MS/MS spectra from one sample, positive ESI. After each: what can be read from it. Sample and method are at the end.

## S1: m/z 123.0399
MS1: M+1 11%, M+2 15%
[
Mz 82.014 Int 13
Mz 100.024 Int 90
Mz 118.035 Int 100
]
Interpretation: Reads as magnesium adduct ion (MgC4H7N2O+). Eluted at 21.7 min. Energy setting: 35.

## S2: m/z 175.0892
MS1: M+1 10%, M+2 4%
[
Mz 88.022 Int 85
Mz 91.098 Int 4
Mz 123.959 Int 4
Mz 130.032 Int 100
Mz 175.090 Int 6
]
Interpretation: Ion formula probably C7H15N2OS+. Eluted at 21.1 min. Energy setting: 35.
Peaks:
88.022 C3H6NS+ (loss of C4H9NO)
130.032 C5H8NOS+ (loss of C2H7N)
175.090 precursor

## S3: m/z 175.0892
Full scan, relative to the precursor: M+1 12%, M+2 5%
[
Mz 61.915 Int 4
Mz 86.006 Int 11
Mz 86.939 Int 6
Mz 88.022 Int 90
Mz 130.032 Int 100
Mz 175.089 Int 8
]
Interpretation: Tentatively N,N-dimethylmorpholine-4-carbothioamide, CN(C)C(=S)N1CCOCC1 (C7H14N2OS, [M+H]+). Eluted at 21.5 min. Energy setting: 35.
Peaks:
86.006 C3H4NS+ (loss of C4H11NO)
88.022 C3H6NS+ (loss of C4H9NO)
130.032 C5H8NOS+ (loss of C2H7N)
175.089 precursor
Ranked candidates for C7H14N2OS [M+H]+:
N,N-dimethylmorpholine-4-carbothioamide, CN(C)C(=S)N1CCOCC1, p=59%
other, p=41%

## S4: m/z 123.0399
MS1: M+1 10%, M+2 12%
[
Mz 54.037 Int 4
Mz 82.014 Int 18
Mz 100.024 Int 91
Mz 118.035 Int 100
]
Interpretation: Reads as magnesium adduct ion (MgC4H7N2O+). Eluted at 21.3 min. Energy setting: 35.

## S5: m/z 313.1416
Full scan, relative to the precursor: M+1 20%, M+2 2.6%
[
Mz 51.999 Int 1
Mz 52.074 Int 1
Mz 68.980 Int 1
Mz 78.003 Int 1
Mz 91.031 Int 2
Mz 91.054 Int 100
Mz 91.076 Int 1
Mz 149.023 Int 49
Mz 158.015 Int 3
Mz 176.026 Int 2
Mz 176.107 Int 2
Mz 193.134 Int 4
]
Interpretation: Likely Benzyl butyl phthalate, CCCCOC(=O)c1ccccc1C(=O)OCc1ccccc1 or a close isomer (C19H20O4, [M+H]+). Class: Benzene and substituted derivatives. Eluted at 21.0 min. Energy setting: 35.
Peaks:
91.054 C7H7+
149.023 C8H5O3+ (loss of C11H16O)
Ranked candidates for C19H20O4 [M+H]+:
Benzyl butyl phthalate, CCCCOC(=O)c1ccccc1C(=O)OCc1ccccc1, p=86%
other, p=14%

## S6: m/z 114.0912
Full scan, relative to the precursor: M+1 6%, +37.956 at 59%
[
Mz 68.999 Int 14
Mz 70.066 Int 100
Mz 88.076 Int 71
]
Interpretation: Ion formula C6H12NO+; adduct and structure open. Eluted at 21.1 min. Energy setting: 35.
Peaks:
70.066 C4H8N+ (loss of C2H4O)
88.076 C4H10NO+ (loss of C2H2)
Ranked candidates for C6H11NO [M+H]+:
2,4,5-trimethyl-2,5-dihydro-1,3-oxazole, CC1=NC(C)OC1C, p=14%
other, p=86%

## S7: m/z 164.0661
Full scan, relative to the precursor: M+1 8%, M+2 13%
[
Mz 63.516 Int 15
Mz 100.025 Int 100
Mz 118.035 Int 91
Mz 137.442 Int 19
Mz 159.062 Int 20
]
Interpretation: Reads as magnesium adduct ion (MgC6H10N3O+). Eluted at 21.6 min. Energy setting: 35.

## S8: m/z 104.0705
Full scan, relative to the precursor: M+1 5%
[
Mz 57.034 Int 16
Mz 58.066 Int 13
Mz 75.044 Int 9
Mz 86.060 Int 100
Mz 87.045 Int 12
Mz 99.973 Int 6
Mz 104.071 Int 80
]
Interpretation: Tentatively 3-aminoisobutanoic acid, CC(CN)C(=O)O (C4H9NO2, [M+H]+). Eluted at 21.5 min. Energy setting: 35.
Peaks:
57.034 C3H5O+ (loss of CH5NO)
58.066 C3H8N+ (loss of CH2O2)
75.044 C3H7O2+ (loss of CH3N)
86.060 C4H8NO+ (loss of H2O)
87.045 C4H7O2+ (loss of NH3)
104.071 precursor
Ranked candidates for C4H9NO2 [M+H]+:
3-aminoisobutanoic acid, CC(CN)C(=O)O, p=62%
other, p=38%

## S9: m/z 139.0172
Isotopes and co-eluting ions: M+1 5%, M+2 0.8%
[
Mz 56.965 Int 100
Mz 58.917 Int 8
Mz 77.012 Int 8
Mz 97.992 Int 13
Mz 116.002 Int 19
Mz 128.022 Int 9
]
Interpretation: Reads as calcium adduct ion (CaC4H7N2O+). This scan alone may not settle the call. Eluted at 21.3 min. Energy setting: 35.

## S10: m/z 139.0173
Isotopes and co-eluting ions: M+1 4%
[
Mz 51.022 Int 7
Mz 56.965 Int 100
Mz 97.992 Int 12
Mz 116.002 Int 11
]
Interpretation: Reads as calcium adduct ion (CaC4H7N2O+). This scan alone may not settle the call. Eluted at 21.7 min. Energy setting: 35.

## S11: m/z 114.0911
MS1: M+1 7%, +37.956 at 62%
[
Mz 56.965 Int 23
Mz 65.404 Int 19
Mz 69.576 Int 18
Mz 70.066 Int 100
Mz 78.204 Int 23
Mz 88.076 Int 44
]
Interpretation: Ion formula C6H12NO+; adduct and structure open. Eluted at 21.5 min. Energy setting: 35.
Peaks:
70.066 C4H8N+ (loss of C2H4O)
88.076 C4H10NO+ (loss of C2H2)
Ranked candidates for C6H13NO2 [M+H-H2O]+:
4-(2-Hydroxyethyl)morpholine, OCCN1CCOCC1, p=30%
other, p=70%

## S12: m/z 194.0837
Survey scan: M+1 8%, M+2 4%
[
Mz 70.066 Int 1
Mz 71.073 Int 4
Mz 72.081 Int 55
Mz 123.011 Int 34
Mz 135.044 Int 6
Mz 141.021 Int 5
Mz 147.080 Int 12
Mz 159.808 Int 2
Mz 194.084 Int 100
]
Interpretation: Ion formula probably C7H16NO3S+. Eluted at 21.7 min. Energy setting: 35.
Peaks:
72.081 C4H10N+ (loss of C3H6O3S)
123.011 C3H7O3S+ (loss of C4H9N)
194.084 precursor

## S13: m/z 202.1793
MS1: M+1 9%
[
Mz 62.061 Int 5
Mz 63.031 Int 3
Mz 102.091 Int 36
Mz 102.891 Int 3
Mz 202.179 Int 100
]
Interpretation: Likely 4-Hydroxy-1-(2-hydroxyethyl)-2,2,6,6-tetramethylpiperidine, CC1(C)CC(O)CC(C)(C)N1CCO (C11H23NO2, [M+H]+). Eluted at 21.0 min. Energy setting: 35.
Peaks:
62.061 C2H8NO+ (loss of C9H16O)
102.091 C5H12NO+ (loss of C6H12O)
202.179 precursor
Ranked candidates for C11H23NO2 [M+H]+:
4-Hydroxy-1-(2-hydroxyethyl)-2,2,6,6-tetramethylpiperidine, CC1(C)CC(O)CC(C)(C)N1CCO, p=77%
1-(methoxymethyl)-2,2,6,6-tetramethylpiperidin-4-ol, COCN1C(C)(C)CC(O)CC1(C)C, p=3%
other, p=20%

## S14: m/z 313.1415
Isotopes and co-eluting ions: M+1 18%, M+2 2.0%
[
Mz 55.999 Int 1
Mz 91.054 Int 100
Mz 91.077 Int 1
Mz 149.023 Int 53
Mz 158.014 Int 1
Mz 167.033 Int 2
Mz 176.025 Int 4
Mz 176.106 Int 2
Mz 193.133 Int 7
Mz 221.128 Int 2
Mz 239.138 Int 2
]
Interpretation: Likely Benzyl butyl phthalate, CCCCOC(=O)c1ccccc1C(=O)OCc1ccccc1 or a close isomer (C19H20O4, [M+H]+). Class: Benzene and substituted derivatives. Eluted at 21.4 min. Energy setting: 35.
Peaks:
91.054 C7H7+
149.023 C8H5O3+ (loss of C11H16O)
Ranked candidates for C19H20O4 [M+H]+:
Benzyl butyl phthalate, CCCCOC(=O)c1ccccc1C(=O)OCc1ccccc1, p=86%
other, p=14%

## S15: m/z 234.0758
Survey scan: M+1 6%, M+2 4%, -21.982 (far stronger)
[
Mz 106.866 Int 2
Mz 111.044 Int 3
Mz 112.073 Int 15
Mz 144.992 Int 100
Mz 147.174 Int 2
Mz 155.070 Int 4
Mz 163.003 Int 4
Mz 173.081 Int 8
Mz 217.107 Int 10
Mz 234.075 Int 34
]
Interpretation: Tentatively C[N+](C)(CCO)CCCS(=O)(=O)[O-] (C7H17NO4S, [M+Na]+). Class: Organic sulfonic acids and derivatives. Eluted at 21.4 min. Energy setting: 35.
Peaks:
112.073 C4H11NNaO+ (loss of C3H6O3S)
144.992 C3H6NaO3S+ (loss of C4H11NO)
163.003 C3H8NaO4S+ (loss of C4H9N)
234.075 precursor
Ranked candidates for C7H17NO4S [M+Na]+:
C[N+](C)(CCO)CCCS(=O)(=O)[O-], p=59%
other, p=41%

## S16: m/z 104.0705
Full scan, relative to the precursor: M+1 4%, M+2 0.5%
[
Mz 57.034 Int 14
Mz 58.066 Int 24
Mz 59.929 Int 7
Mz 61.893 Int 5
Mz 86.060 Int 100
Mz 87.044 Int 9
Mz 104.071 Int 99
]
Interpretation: Tentatively 3-aminoisobutanoic acid, CC(CN)C(=O)O (C4H9NO2, [M+H]+). Eluted at 21.1 min. Energy setting: 35.
Peaks:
57.034 C3H5O+ (loss of CH5NO)
58.066 C3H8N+ (loss of CH2O2)
86.060 C4H8NO+ (loss of H2O)
87.044 C4H7O2+ (loss of NH3)
104.071 precursor
Ranked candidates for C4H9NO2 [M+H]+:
3-aminoisobutanoic acid, CC(CN)C(=O)O, p=62%
other, p=38%

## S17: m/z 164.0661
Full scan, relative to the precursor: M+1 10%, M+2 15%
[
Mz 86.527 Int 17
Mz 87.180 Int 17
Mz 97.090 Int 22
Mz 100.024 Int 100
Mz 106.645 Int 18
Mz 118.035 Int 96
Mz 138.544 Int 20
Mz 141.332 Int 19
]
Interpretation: Reads as magnesium adduct ion (MgC6H10N3O+). This scan alone may not settle the call. Eluted at 21.2 min. Energy setting: 35.

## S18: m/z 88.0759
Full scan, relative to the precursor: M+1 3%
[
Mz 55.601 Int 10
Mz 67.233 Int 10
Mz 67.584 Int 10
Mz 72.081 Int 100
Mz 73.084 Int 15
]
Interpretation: Ion formula C4H10NO+; adduct and structure open. Eluted at 21.4 min. Energy setting: 35.

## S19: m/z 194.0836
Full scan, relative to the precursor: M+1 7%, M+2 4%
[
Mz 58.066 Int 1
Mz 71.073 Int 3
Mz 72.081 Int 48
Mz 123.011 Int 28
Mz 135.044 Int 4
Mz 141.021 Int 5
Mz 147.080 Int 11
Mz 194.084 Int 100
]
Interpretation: Ion formula probably C7H16NO3S+. Eluted at 21.3 min. Energy setting: 35.
Peaks:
72.081 C4H10N+ (loss of C3H6O3S)
123.011 C3H7O3S+ (loss of C4H9N)
194.084 precursor

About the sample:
Sample origin: Mus musculus
MS platform: Thermo Q Exactive Orbitrap
Study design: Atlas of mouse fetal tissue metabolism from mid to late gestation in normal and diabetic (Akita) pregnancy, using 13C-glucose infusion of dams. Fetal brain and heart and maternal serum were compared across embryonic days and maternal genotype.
Run details: treatment: 13C-glucose infusion of dam for 3 hours; genotype: wild type dam; health: normal pregnancy (euglycemic); material: fetal brain; time: embryonic day 18
Study: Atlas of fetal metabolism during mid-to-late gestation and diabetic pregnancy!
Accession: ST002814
